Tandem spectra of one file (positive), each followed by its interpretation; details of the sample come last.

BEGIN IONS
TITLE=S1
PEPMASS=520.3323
133.0849 28 C6H13O3+
177.1118 26 C8H17O4+
181.0500 14 C9H9O4+
189.0903 12 C12H13O2+
219.1008 20 C13H15O3+
267.1534 17
503.3039 100 C22H47O12+ (NH3 lost)
504.3098 17
507.4984 13
520.3317 69 precursor
END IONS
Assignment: Ion formula probably C22H50NO12+. Another ion of the same compound would help confirm this. (p = 0.86). RT = 2.7 min

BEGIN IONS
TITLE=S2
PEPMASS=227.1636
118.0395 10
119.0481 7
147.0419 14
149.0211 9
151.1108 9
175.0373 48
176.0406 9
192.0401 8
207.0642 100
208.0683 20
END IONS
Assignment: Ion formula probably C13H23O3+. A better scan would help confirm this. Much of the strong signal is not assigned to this ion. RT = 2.7 min

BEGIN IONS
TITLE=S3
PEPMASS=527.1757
153.0521 15 C8H9O3+
154.0603 9
181.0475 100 C9H9O4+
182.0511 15
185.0795 29 C9H13O4+
199.0576 21 C9H11O5+
219.0991 10 C13H15O3+
325.0924 10 C15H17O8+
343.0976 17 C15H19O9+ (C9H12O4 lost)
525.2839 21
END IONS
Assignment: Likely formula C24H30O13 ([M+H]+, ion C24H31O13+). A better scan would help confirm this. (p = 0.73). RT = 2.7 min.
Chance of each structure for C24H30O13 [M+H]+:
- 16% COc1cc(C(=O)OCC2OC(Oc3cc(OC)c(OC)c(OC)c3)C(O)C(O)C2O)cc(OC)c1O
- 3% COc1cc(OC)c(OC2OC(COC(=O)c3cc(OC)c(O)c(OC)c3)C(O)C(O)C2O)c(OC)c1 (in silico)
- 81% none of these

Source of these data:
Source: Homo sapiens
MS platform: maXis
Sample metadata: material: skin swab
Data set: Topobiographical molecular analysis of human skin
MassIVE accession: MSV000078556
